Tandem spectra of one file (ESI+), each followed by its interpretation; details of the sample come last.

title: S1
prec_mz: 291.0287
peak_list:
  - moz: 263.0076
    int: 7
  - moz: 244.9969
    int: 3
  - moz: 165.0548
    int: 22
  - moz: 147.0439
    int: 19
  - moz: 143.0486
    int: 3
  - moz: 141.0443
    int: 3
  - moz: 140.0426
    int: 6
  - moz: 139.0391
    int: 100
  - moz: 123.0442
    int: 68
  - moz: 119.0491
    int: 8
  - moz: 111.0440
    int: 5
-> Low-mass fragments fit 139.0391 C7H7O3+, 123.0442 C7H7O2+, 111.0440 C6H7O2+. Ranked ion formulas (unconfirmed): C9H11N2O7S+ 0.11. Elutes at 481 s.

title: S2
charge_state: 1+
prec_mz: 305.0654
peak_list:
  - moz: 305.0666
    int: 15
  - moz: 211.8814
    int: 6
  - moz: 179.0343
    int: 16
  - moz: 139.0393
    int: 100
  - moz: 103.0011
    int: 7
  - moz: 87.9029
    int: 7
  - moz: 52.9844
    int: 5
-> Best ion formula, uncertain: C15H13O7+. Estimated probability 0.72. Elutes at 481 s.
Peak assignments: 305.0666: C15H13O7+ precursor; 179.0343: C9H7O4+ loss of C6H6O3; 139.0393: C7H7O3+ loss of C8H6O4
Ranked candidates for C15H12O7 [M+H]+: 2-(3,4,5-trihydroxyphenyl)-2H-chromene-3,5,7-triol, OC1=Cc2c(O)cc(O)cc2OC1c1cc(O)c(O)c(O)c1, p=11%; not listed, p=89%

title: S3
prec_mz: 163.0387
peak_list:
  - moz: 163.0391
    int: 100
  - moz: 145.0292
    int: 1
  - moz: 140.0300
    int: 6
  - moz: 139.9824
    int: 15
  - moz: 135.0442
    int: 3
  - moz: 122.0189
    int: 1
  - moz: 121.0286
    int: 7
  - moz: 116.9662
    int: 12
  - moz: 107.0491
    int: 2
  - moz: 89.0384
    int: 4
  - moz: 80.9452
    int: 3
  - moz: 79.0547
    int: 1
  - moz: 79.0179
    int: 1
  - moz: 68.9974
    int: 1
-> Neutral losses: CO to 135.0442, C2H2O to 121.0286, C2H2O3 to 89.0384. Low-mass fragments fit 107.0491 C7H7O+, 89.0384 C7H5+, 79.0547 C6H7+, 79.0179 C5H3O+. Elutes at 482 s.

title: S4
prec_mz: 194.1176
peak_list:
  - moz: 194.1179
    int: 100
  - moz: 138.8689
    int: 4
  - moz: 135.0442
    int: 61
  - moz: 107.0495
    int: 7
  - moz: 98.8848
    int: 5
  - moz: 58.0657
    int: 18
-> C11H16NO2+; most likely C11H16NO2 as [M]+. No structure assigned. Estimated probability 0.88. Elutes at 484 s.
Peak assignments: 194.1179: C11H16NO2+ precursor; 135.0442: C8H7O2+ loss of C3H9N; 107.0495: C7H7O+ loss of C4H9NO; 58.0657: C3H8N+ loss of C8H8O2
Ranked candidates for C11H16NO2 [M]+: (4-carboxyphenyl)methyl-trimethylazanium, C[N+](C)(C)Cc1ccc(C(=O)O)cc1, p=52%; (3-carboxyphenyl)methyl-trimethylazanium, C[N+](C)(C)Cc1cccc(C(=O)O)c1, p=6%; not listed, p=42%

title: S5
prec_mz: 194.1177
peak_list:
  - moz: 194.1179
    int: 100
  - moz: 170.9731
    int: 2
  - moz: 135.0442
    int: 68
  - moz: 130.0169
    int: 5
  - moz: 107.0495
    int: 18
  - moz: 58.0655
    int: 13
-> C11H16NO2+; most likely C11H16NO2 as [M]+. No structure assigned. Estimated probability 0.87. Elutes at 511 s.
Peak assignments: 194.1179: C11H16NO2+ precursor; 135.0442: C8H7O2+ loss of C3H9N; 107.0495: C7H7O+ loss of C4H9NO; 58.0655: C3H8N+ loss of C8H8O2
Ranked candidates for C11H16NO2 [M]+: (4-carboxyphenyl)methyl-trimethylazanium, C[N+](C)(C)Cc1ccc(C(=O)O)cc1, p=52%; (3-carboxyphenyl)methyl-trimethylazanium, C[N+](C)(C)Cc1cccc(C(=O)O)c1, p=6%; not listed, p=42%

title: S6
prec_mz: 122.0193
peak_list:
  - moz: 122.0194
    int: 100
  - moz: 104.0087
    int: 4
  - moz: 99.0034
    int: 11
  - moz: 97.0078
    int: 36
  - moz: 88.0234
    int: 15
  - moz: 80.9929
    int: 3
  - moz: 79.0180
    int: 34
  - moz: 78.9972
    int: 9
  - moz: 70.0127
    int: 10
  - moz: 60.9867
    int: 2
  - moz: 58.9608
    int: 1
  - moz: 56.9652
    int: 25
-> Neutral losses: H2O to 104.0087. Elutes at 516 s.

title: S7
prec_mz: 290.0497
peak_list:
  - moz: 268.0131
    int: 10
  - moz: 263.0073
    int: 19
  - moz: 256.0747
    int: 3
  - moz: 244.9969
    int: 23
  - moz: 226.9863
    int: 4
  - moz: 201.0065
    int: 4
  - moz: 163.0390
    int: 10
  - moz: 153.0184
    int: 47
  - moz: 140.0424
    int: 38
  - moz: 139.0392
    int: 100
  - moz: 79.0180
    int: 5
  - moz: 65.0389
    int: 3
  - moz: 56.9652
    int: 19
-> Low-mass fragments fit 139.0392 C7H7O3+, 79.0180 C5H3O+. Elutes at 523 s.

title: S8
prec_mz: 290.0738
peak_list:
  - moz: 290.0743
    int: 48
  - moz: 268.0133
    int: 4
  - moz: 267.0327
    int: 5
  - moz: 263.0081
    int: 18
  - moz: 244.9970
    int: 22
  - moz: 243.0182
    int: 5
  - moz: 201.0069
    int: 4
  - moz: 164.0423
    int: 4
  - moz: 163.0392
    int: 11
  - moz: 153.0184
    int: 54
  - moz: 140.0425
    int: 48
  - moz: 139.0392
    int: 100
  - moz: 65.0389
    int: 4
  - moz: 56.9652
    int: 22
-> C15H13O6+; most likely C15H12O6 as [M+H]+. No structure assigned. What was isolated is the M+1 isotope of that ion. Estimated probability 0.93. Elutes at 525 s.

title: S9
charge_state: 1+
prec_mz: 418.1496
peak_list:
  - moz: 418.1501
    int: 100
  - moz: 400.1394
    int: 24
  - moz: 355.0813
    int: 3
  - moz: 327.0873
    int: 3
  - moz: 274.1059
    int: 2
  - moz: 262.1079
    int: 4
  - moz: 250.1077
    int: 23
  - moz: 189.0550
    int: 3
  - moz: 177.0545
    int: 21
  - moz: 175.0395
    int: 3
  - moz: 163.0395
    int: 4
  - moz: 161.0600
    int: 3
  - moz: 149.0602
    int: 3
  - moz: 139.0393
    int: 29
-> [M+H]+ of C21H23NO8; probably CCN1C(=O)CCC1c1c(O)cc(O)c2c1OC(c1cc(O)c(O)c(O)c1)C(O)C2 or a near isomer. Likely class: Flavonoids. Estimated probability 0.88. Elutes at 526 s.
Peak assignments: 418.1501: C21H24NO8+ precursor; 400.1394: C21H22NO7+ loss of H2O; 355.0813: C19H15O7+ loss of C2H9NO; 327.0873: C18H15O6+ loss of C3H9NO2; 262.1079: C14H16NO4+ loss of C7H8O4; 250.1077: C13H16NO4+ loss of C8H8O4; 189.0550: C11H9O3+; 177.0545: C10H9O3+; 175.0395: C10H7O3+; 163.0395: C9H7O3+; 161.0600: C10H9O2+; 149.0602: C9H9O2+; 139.0393: C7H7O3+
Ranked candidates for C21H23NO8 [M+H]+: CCN1C(=O)CCC1c1c(O)cc(O)c2c1OC(c1cc(O)c(O)c(O)c1)C(O)C2, p=36%; not listed, p=64%

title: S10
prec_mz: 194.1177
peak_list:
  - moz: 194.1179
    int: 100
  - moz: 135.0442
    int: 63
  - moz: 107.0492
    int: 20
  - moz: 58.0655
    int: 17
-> C11H16NO2+; most likely C11H16NO2 as [M]+. No structure assigned. Estimated probability 0.87. Elutes at 558 s.
Peak assignments: 194.1179: C11H16NO2+ precursor; 135.0442: C8H7O2+ loss of C3H9N; 107.0492: C7H7O+ loss of C4H9NO; 58.0655: C3H8N+ loss of C8H8O2
Ranked candidates for C11H16NO2 [M]+: (4-carboxyphenyl)methyl-trimethylazanium, C[N+](C)(C)Cc1ccc(C(=O)O)cc1, p=52%; (3-carboxyphenyl)methyl-trimethylazanium, C[N+](C)(C)Cc1cccc(C(=O)O)c1, p=6%; not listed, p=42%

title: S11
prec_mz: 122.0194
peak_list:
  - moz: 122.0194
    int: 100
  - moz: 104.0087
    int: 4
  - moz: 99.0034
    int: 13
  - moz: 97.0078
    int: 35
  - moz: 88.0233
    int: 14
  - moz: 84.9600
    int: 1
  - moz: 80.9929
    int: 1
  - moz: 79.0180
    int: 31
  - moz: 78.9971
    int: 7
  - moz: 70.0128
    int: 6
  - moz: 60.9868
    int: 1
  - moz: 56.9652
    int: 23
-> Neutral losses: H2O to 104.0087. Elutes at 568 s.

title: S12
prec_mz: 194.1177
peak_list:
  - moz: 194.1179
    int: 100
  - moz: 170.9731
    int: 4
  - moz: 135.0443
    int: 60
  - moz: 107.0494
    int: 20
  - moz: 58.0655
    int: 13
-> C11H16NO2+; most likely C11H16NO2 as [M]+. No structure assigned. Estimated probability 0.87. Elutes at 583 s.
Peak assignments: 194.1179: C11H16NO2+ precursor; 135.0443: C8H7O2+ loss of C3H9N; 107.0494: C7H7O+ loss of C4H9NO; 58.0655: C3H8N+ loss of C8H8O2
Ranked candidates for C11H16NO2 [M]+: (4-carboxyphenyl)methyl-trimethylazanium, C[N+](C)(C)Cc1ccc(C(=O)O)cc1, p=52%; (3-carboxyphenyl)methyl-trimethylazanium, C[N+](C)(C)Cc1cccc(C(=O)O)c1, p=6%; not listed, p=42%

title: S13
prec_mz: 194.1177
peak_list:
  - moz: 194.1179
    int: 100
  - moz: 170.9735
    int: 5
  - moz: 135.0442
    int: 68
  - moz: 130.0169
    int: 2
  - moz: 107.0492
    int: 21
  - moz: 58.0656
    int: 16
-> C11H16NO2+; most likely C11H16NO2 as [M]+. No structure assigned. Estimated probability 0.87. Elutes at 609 s.
Peak assignments: 194.1179: C11H16NO2+ precursor; 135.0442: C8H7O2+ loss of C3H9N; 107.0492: C7H7O+ loss of C4H9NO; 58.0656: C3H8N+ loss of C8H8O2
Ranked candidates for C11H16NO2 [M]+: (4-carboxyphenyl)methyl-trimethylazanium, C[N+](C)(C)Cc1ccc(C(=O)O)cc1, p=52%; (3-carboxyphenyl)methyl-trimethylazanium, C[N+](C)(C)Cc1cccc(C(=O)O)c1, p=6%; not listed, p=42%

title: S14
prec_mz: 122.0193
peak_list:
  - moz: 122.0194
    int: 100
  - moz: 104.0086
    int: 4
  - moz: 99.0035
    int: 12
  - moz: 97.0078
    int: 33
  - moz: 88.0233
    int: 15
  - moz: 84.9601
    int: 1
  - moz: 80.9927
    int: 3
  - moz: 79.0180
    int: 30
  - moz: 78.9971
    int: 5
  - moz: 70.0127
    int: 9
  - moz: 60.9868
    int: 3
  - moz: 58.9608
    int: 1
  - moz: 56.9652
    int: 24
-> Neutral losses: H2O to 104.0086. Elutes at 614 s.

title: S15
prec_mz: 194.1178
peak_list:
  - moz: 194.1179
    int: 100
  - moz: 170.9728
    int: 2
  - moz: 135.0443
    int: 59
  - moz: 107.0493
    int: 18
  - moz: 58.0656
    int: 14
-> C11H16NO2+; most likely C11H16NO2 as [M]+. No structure assigned. Estimated probability 0.87. Elutes at 633 s.
Peak assignments: 194.1179: C11H16NO2+ precursor; 135.0443: C8H7O2+ loss of C3H9N; 107.0493: C7H7O+ loss of C4H9NO; 58.0656: C3H8N+ loss of C8H8O2
Ranked candidates for C11H16NO2 [M]+: (4-carboxyphenyl)methyl-trimethylazanium, C[N+](C)(C)Cc1ccc(C(=O)O)cc1, p=52%; (3-carboxyphenyl)methyl-trimethylazanium, C[N+](C)(C)Cc1cccc(C(=O)O)c1, p=6%; not listed, p=42%

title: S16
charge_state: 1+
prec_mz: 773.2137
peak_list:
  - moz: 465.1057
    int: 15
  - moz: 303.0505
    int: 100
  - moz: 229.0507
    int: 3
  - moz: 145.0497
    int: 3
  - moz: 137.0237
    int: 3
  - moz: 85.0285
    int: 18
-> C33H41O21+; most likely C33H40O21 as [M+H]+. No structure assigned. Likely class: Flavonoids. Estimated probability 0.98. Elutes at 641 s.
Peak assignments: 303.0505: C15H11O7+; 85.0285: C4H5O2+
Ranked candidates for C33H40O21 [M+H]+: CC1OC(OC2C(Oc3c(-c4ccc(O)c(O)c4)oc4cc(OC5OC(CO)C(O)C(O)C5O)cc(O)c4c3=O)OC(CO)C(O)C2O)C(O)C(O)C1O, p=8%; CC1OC(OCC2OC(Oc3c(-c4ccc(O)cc4)oc4cc(O)c(OC5OC(CO)C(O)C(O)C5O)c(O)c4c3=O)C(O)C(O)C2O)C(O)C(O)C1O, p=4%; CC1OC(OCC2OC(Oc3cc(O)c4c(=O)c(OC5OC(CO)C(O)C(O)C5O)c(-c5ccc(O)c(O)c5)oc4c3)C(O)C(O)C2O)C(O)C(O)C1O, p=3%; not listed, p=85%

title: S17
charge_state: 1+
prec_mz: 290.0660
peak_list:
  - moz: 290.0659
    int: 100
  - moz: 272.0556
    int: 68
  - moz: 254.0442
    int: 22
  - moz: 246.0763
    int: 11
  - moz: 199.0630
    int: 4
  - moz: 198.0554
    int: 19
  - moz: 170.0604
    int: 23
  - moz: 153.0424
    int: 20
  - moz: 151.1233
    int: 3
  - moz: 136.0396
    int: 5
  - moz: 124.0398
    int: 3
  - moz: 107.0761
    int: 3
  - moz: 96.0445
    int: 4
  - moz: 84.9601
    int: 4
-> [M+H]+ of C14H11NO6; best candidate, uncertain: 5-(3-carboxy-4-hydroxyanilino)-2-hydroxybenzoic acid, O=C(O)c1cc(Nc2ccc(O)c(C(=O)O)c2)ccc1O. Likely class: Benzene and substituted derivatives. Estimated probability 0.52. Elutes at 672 s.
Peak assignments: 290.0659: C14H12NO6+ precursor; 272.0556: C14H10NO5+ loss of H2O; 254.0442: C14H8NO4+ loss of 2 H2O; 246.0763: C13H12NO4+ loss of CO2; 198.0554: C12H8NO2+ loss of C2H4O4; 170.0604: C11H8NO+ loss of C3H4O5; 153.0424: C7H7NO3+•; 136.0396: C7H6NO2+ loss of C7H6O4; 124.0398: C6H6NO2+ loss of C8H6O4; 96.0445: C5H6NO+ loss of C9H6O5
Ranked candidates for C14H11NO6 [M+H]+: 5-(3-carboxy-4-hydroxyanilino)-2-hydroxybenzoic acid, O=C(O)c1cc(Nc2ccc(O)c(C(=O)O)c2)ccc1O, p=52%; 3-(5-carboxy-2-hydroxyanilino)-4-hydroxybenzoic acid, O=C(O)c1ccc(O)c(Nc2cc(C(=O)O)ccc2O)c1, p=11%; O=C(O)c1cccc(O)c1Nc1c(O)cccc1C(=O)O (in silico), p=3%; not listed, p=34%

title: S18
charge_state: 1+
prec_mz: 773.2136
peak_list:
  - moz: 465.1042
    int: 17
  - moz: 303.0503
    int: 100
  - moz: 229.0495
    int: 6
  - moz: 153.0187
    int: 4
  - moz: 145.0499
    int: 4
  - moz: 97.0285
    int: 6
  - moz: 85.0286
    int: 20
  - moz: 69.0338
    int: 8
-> C33H41O21+; most likely C33H40O21 as [M+H]+. No structure assigned. Likely class: Flavonoids. Estimated probability 0.97. Elutes at 682 s.
Peak assignments: 465.1042: C21H21O12+; 303.0503: C15H11O7+; 229.0495: C13H9O4+; 97.0285: C5H5O2+; 85.0286: C4H5O2+; 69.0338: C4H5O+
Ranked candidates for C33H40O21 [M+H]+: CC1OC(OC2C(Oc3c(-c4ccc(O)c(O)c4)oc4cc(OC5OC(CO)C(O)C(O)C5O)cc(O)c4c3=O)OC(CO)C(O)C2O)C(O)C(O)C1O, p=8%; CC1OC(OCC2OC(Oc3c(-c4ccc(O)cc4)oc4cc(O)c(OC5OC(CO)C(O)C(O)C5O)c(O)c4c3=O)C(O)C(O)C2O)C(O)C(O)C1O, p=4%; CC1OC(OCC2OC(Oc3cc(O)c4c(=O)c(OC5OC(CO)C(O)C(O)C5O)c(-c5ccc(O)c(O)c5)oc4c3)C(O)C(O)C2O)C(O)C(O)C1O, p=3%; not listed, p=85%

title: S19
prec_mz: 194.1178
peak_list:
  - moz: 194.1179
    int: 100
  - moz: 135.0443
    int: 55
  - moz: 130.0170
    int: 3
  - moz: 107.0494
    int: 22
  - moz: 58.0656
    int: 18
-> C11H16NO2+; most likely C11H16NO2 as [M]+. No structure assigned. Estimated probability 0.87. Elutes at 722 s.
Peak assignments: 194.1179: C11H16NO2+ precursor; 135.0443: C8H7O2+ loss of C3H9N; 107.0494: C7H7O+ loss of C4H9NO; 58.0656: C3H8N+ loss of C8H8O2
Ranked candidates for C11H16NO2 [M]+: (4-carboxyphenyl)methyl-trimethylazanium, C[N+](C)(C)Cc1ccc(C(=O)O)cc1, p=52%; (3-carboxyphenyl)methyl-trimethylazanium, C[N+](C)(C)Cc1cccc(C(=O)O)c1, p=6%; not listed, p=42%

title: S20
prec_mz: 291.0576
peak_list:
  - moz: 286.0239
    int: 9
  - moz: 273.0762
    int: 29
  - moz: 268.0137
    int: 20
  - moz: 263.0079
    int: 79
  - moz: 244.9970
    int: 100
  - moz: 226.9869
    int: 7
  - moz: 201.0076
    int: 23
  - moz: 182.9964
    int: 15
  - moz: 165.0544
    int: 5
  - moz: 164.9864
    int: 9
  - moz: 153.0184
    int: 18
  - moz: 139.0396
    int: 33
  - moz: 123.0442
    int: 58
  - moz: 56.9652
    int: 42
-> Low-mass fragments fit 139.0396 C7H7O3+, 123.0442 C7H7O2+. Elutes at 741 s.

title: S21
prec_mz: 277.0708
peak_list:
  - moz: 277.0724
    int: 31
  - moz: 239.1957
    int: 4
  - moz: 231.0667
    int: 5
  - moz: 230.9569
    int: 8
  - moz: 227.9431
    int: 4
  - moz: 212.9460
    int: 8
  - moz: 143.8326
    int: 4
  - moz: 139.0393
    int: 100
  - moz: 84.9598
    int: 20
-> The ion at 139.0393 would be the monomer if this is a proton-bound dimer. Low-mass fragments fit 139.0393 C7H7O3+. Ranked ion formulas (unconfirmed): C14H13O6+ 0.67. The first would be C14H12O6 as [M+H]+. Elutes at 786 s.

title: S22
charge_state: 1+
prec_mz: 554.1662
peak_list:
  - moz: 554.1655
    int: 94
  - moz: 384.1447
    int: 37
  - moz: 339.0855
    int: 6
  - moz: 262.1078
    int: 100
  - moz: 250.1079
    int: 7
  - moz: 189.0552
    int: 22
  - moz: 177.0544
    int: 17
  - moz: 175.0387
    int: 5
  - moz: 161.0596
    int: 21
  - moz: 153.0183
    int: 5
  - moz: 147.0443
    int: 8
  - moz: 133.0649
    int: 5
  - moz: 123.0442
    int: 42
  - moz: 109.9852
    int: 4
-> [M+H]+ of C28H27NO11; best candidate, uncertain: Purines I-IV gallate, CCN1C(=O)CCC1c1c(O)cc(O)c2c1OC(c1ccc(O)c(O)c1)C(OC(=O)c1cc(O)c(O)c(O)c1)C2. Likely class: Flavonoids. Estimated probability 0.60. Elutes at 833 s.
Peak assignments: 554.1655: C28H28NO11+ precursor; 384.1447: C21H22NO6+ loss of C7H6O5; 262.1078: C14H16NO4+; 250.1079: C13H16NO4+; 189.0552: C11H9O3+; 177.0544: C10H9O3+; 175.0387: C10H7O3+; 161.0596: C10H9O2+; 153.0183: C7H5O4+; 147.0443: C9H7O2+; 133.0649: C9H9O+; 123.0442: C7H7O2+
Ranked candidates for C28H27NO11 [M+H]+: Purines I-IV gallate, CCN1C(=O)CCC1c1c(O)cc(O)c2c1OC(c1ccc(O)c(O)c1)C(OC(=O)c1cc(O)c(O)c(O)c1)C2, p=60%; not listed, p=40%

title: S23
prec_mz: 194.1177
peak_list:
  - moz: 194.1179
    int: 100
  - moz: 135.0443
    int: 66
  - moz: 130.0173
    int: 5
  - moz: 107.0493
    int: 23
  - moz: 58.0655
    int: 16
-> C11H16NO2+; most likely C11H16NO2 as [M]+. No structure assigned. Estimated probability 0.87. Elutes at 899 s.
Peak assignments: 194.1179: C11H16NO2+ precursor; 135.0443: C8H7O2+ loss of C3H9N; 107.0493: C7H7O+ loss of C4H9NO; 58.0655: C3H8N+ loss of C8H8O2
Ranked candidates for C11H16NO2 [M]+: (4-carboxyphenyl)methyl-trimethylazanium, C[N+](C)(C)Cc1ccc(C(=O)O)cc1, p=52%; (3-carboxyphenyl)methyl-trimethylazanium, C[N+](C)(C)Cc1cccc(C(=O)O)c1, p=6%; not listed, p=42%

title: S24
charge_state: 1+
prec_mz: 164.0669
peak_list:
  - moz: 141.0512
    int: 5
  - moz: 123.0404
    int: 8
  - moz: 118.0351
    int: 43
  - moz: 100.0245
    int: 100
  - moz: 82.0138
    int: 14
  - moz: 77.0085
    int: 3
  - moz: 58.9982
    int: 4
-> Probably not a sample metabolite as such: magnesium adduct ion, MgC6H10N3O+. Estimated probability 0.56. Elutes at 952 s.

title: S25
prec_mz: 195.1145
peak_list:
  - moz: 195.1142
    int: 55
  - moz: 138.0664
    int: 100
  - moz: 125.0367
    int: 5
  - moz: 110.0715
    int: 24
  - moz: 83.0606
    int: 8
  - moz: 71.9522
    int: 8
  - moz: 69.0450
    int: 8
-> Best ion formula, uncertain: C8H20O3P+. The call may need more than this one scan. Elutes at 968 s.

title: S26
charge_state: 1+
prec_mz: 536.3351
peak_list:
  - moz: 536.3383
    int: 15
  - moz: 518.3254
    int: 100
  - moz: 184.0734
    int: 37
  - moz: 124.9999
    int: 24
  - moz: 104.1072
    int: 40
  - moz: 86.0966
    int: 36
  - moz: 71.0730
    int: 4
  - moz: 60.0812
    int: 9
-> A weak lead: LPC 18:2;O, C26H50NO8P, [M+H]+. Estimated probability 0.91. Elutes at 998 s.
Peak assignments: 536.3383: C26H51NO8P+ precursor; 518.3254: C26H49NO7P+ loss of H2O; 184.0734: C5H15NO4P+; 124.9999: C2H6O4P+; 104.1072: C5H14NO+; 86.0966: C5H12N+; 60.0812: C3H10N+

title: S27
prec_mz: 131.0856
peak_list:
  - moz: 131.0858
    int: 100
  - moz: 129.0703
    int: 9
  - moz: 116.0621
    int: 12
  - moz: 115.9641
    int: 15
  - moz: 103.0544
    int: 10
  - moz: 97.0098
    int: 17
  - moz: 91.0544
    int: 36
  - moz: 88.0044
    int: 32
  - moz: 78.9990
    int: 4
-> Best ion formula, uncertain: C10H11+. Elutes at 1007 s.

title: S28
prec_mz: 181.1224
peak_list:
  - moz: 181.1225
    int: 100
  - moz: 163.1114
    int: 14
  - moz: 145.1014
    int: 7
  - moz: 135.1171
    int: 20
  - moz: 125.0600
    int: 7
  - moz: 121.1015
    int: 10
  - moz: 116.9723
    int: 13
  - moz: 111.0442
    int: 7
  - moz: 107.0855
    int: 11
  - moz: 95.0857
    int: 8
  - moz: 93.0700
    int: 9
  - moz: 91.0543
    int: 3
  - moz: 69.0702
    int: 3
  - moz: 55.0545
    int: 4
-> C11H17O2+; most likely C11H16O2 as [M+H]+. No structure assigned. Estimated probability 0.82. Elutes at 1012 s.
Peak assignments: 181.1225: C11H17O2+ precursor; 163.1114: C11H15O+ loss of H2O; 145.1014: C11H13+ loss of 2 H2O; 135.1171: C10H15+ loss of CH2O2; 125.0600: C7H9O2+ loss of C4H8; 121.1015: C9H13+ loss of C2H4O2; 111.0442: C6H7O2+ loss of C5H10; 107.0855: C8H11+ loss of C3H6O2; 95.0857: C7H11+ loss of C4H6O2; 93.0700: C7H9+ loss of C4H8O2; 91.0543: C7H7+ loss of C4H10O2; 69.0702: C5H9+ loss of C6H8O2; 55.0545: C4H7+ loss of C7H10O2

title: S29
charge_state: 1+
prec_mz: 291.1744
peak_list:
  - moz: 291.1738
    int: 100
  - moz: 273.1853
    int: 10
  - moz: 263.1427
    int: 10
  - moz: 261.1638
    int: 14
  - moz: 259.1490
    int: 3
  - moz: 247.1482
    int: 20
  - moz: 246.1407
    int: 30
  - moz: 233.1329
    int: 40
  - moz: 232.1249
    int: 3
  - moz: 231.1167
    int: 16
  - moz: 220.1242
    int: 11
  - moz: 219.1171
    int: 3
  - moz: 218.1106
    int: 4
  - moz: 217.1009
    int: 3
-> Best ion formula, uncertain: C21H23O+. Estimated probability 0.77. Elutes at 1023 s.
Peak assignments: 291.1738: C21H23O+ precursor; 263.1427: C19H19O+ loss of C2H4; 261.1638: C20H21+ loss of CH2O; 259.1490: C20H19+ loss of CH4O; 247.1482: C19H19+ loss of C2H4O; 246.1407: C19H18+•; 233.1329: C18H17+ loss of C3H6O; 231.1167: C18H15+ loss of C3H8O; 220.1242: C17H16+•; 219.1171: C17H15+ loss of C4H8O; 217.1009: C17H13+ loss of C4H10O

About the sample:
Organism: Camellia sinensis
MS platform: Thermo Q-Exactive Focus
Study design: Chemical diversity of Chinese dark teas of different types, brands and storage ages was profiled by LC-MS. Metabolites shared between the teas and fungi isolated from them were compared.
Material: dark tea leaves
Factory: Hunan Baishaxi Tea Factory Co. Ltd
Treatment: Dark brick tea
Time: 1 years storage
Project: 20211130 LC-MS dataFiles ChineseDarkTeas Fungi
